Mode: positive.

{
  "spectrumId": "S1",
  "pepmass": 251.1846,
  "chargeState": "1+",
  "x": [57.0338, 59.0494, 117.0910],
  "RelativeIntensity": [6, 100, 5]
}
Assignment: [M+H]+ of C12H26O5; best candidate, uncertain: Tetrapropylene glycol, CC(O)COC(C)COC(C)COC(C)CO. Observed at 285 s.
Peaks: 57.0338: C3H5O+ (loss of C9H22O4); 59.0494: C3H7O+ (loss of C9H20O4); 117.0910: C6H13O2+ (loss of C6H14O3)
Possible structures for C12H26O5 [M+H]+ (probability): 53% Tetrapropylene glycol, CC(O)COC(C)COC(C)COC(C)CO; 7% CC(O)COCC(C)OC(C)COCC(C)O; 6% 1-[2-[2-(2-hydroxypropoxy)propoxy]propoxy]propan-2-ol, CC(O)COCC(C)OCC(C)OCC(C)O; 4% 3-[3-[3-(3-hydroxypropoxy)propoxy]propoxy]propan-1-ol, OCCCOCCCOCCCOCCCO; 30% not listed

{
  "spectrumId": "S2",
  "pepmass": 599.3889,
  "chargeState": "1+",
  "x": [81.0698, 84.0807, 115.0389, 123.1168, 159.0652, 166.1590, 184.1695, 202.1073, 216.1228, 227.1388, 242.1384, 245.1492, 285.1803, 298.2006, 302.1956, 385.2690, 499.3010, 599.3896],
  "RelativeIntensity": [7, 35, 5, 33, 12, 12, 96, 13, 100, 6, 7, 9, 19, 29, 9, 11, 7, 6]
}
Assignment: Tentative composition C31H55N2O9+. Observed at 286 s.
Peaks: 81.0698: C6H9+; 84.0807: C5H10N+; 115.0389: C5H7O3+; 123.1168: C9H15+; 159.0652: C7H11O4+; 166.1590: C11H20N+; 184.1695: C11H22NO+; 202.1073: C9H16NO4+; 216.1228: C10H18NO4+; 227.1388: C11H19N2O3+; 242.1384: C12H20NO4+; 245.1492: C11H21N2O4+; 285.1803: C14H25N2O4+; 298.2006: C16H28NO4+; 302.1956: C15H28NO5+; 385.2690: C20H37N2O5+; 499.3010: C25H43N2O8+ (loss of C6H12O); 599.3896: C31H55N2O9+ precursor

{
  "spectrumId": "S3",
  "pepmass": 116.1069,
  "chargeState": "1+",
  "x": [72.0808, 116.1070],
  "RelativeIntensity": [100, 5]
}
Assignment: Composition C6H14NO+; not identified further. A better scan would help confirm this. Observed at 289 s.
Peaks: 72.0808: C4H10N+ (loss of C2H4O); 116.1070: C6H14NO+ precursor

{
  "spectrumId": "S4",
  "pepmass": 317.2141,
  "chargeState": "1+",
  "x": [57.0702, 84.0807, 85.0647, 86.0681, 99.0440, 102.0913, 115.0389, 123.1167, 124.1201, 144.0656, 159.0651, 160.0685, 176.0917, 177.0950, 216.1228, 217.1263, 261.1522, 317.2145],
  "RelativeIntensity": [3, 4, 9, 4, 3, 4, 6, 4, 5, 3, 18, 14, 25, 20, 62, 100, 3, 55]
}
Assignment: Composition C16H30NO5+; not identified further. The selected precursor is its M+1 isotope peak. Observed at 292 s.

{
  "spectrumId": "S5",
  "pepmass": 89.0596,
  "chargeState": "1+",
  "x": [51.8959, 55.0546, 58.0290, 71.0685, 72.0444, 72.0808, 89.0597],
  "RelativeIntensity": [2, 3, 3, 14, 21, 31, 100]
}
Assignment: Tentative composition C4H9O2+. Another ion of the same compound would help confirm this. Observed at 293 s.

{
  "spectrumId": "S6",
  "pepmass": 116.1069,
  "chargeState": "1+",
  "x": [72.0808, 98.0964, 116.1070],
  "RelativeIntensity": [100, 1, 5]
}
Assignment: Composition C6H14NO+; not identified further. Observed at 296 s.
Peaks: 72.0808: C4H10N+ (loss of C2H4O); 116.1070: C6H14NO+ precursor

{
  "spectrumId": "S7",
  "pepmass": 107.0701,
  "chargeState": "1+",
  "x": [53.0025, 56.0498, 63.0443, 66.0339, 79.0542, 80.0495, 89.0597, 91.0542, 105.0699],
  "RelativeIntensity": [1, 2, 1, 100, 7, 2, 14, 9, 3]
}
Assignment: Composition C4H11O3+; not identified further. Some main peaks are unassigned, so the spectrum may be mixed. Observed at 300 s.

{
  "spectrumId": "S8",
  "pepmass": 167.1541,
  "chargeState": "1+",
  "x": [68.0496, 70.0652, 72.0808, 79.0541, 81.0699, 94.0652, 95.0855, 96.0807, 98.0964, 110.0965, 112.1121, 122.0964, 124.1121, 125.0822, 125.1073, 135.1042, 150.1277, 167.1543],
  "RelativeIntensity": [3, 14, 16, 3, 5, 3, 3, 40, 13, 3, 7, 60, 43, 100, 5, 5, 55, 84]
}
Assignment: Composition C10H19N2+; not identified further. Observed at 301 s.
Peaks: 70.0652: C4H8N+ (loss of C6H11N); 72.0808: C4H10N+ (loss of C6H9N); 81.0699: C6H9+ (loss of C4H10N2); 96.0807: C6H10N+ (loss of C4H9N); 98.0964: C6H12N+ (loss of C4H7N); 112.1121: C7H14N+ (loss of C3H5N); 122.0964: C8H12N+ (loss of C2H7N); 124.1121: C8H14N+ (loss of C2H5N); 125.1073: C7H13N2+ (loss of C3H6); 150.1277: C10H16N+ (loss of NH3); 167.1543: C10H19N2+ precursor

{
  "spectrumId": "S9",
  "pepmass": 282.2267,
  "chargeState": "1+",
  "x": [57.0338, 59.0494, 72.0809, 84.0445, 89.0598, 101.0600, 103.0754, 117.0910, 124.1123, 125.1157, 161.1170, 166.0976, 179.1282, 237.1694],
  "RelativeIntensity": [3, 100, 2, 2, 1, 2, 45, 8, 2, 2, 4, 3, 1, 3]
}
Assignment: Tentative composition C13H32NO5+. Likely class: Organooxygen compounds. Observed at 304 s.
Peaks: 59.0494: C3H7O+; 103.0754: C5H11O2+ (loss of C8H21NO3); 117.0910: C6H13O2+ (loss of C7H19NO3)

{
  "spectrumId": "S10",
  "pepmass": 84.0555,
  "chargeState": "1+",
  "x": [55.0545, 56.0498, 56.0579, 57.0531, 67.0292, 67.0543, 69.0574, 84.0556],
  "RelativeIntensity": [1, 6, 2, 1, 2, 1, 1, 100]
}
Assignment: Composition C3H6N3+; not identified further. A better scan would help confirm this. Observed at 306 s.

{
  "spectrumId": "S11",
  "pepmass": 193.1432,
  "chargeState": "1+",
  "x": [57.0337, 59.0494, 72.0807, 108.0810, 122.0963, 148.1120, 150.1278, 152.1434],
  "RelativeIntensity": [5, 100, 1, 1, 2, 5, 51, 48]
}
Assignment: Likely formula C9H20O4 ([M+H]+, ion C9H21O4+). Observed at 307 s.
Peaks: 57.0337: C3H5O+ (loss of C6H16O3); 59.0494: C3H7O+ (loss of C6H14O3)
Possible structures for C9H20O4 [M+H]+ (probability): 12% 2-[2-(2-hydroxypropoxy)propoxy]propan-1-ol, CC(O)COC(C)COC(C)CO; 5% 3-[3-(3-hydroxypropoxy)propoxy]propan-1-ol, OCCCOCCCOCCCO; 83% not listed

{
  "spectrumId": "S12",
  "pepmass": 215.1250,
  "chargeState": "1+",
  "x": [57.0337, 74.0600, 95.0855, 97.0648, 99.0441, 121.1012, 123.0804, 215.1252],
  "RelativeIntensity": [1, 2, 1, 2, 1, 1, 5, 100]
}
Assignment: Tentative composition C9H20NaO4+. Another ion of the same compound would help confirm this. Observed at 309 s.
Peaks: 57.0337: C3H5O+ (loss of C6H15NaO3); 95.0855: C7H11+ (loss of C2H9NaO4); 97.0648: C6H9O+ (loss of C3H11NaO3); 99.0441: C5H7O2+ (loss of C4H13NaO2); 121.1012: C9H13+ (loss of H7NaO4); 123.0804: C8H11O+ (loss of CH9NaO3); 215.1252: C9H20NaO4+ precursor

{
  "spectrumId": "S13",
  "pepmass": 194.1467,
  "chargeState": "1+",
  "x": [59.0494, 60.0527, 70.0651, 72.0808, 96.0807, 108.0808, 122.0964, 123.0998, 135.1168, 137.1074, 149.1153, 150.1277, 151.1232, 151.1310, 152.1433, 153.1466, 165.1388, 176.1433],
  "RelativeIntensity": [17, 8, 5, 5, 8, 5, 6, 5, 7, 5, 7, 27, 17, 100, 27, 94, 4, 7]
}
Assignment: Tentative composition C9H21O4+. The selected precursor is its M+1 isotope peak. Observed at 311 s.

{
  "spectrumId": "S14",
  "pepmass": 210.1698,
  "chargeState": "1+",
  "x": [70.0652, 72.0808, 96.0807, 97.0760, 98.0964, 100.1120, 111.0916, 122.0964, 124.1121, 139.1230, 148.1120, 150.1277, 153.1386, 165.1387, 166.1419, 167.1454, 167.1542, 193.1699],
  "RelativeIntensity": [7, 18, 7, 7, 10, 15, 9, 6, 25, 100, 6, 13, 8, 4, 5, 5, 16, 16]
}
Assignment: Composition C9H24NO4+; not identified further. A better scan would help confirm this. Some main peaks are unassigned, so the spectrum may be mixed. The spectrum may be mixed. Observed at 311 s.

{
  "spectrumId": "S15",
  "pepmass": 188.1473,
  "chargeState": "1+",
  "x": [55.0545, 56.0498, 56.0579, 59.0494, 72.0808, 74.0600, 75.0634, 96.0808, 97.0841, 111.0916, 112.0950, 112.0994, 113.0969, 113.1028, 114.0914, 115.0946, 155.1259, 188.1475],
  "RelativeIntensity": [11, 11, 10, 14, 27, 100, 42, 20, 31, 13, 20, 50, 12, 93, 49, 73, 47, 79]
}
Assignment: Composition C9H19N2O2+; not identified further. The selected precursor is its M+1 isotope peak. Observed at 311 s.

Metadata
Organism or sample type: Mus musculus
Instrument: Thermo Exactive Plus Orbitrap
Material: bone marrow-derived macrophages
Genotype: wild type
Treatment: LPS
Time: 9 h
Method: HILIC, positive mode
Run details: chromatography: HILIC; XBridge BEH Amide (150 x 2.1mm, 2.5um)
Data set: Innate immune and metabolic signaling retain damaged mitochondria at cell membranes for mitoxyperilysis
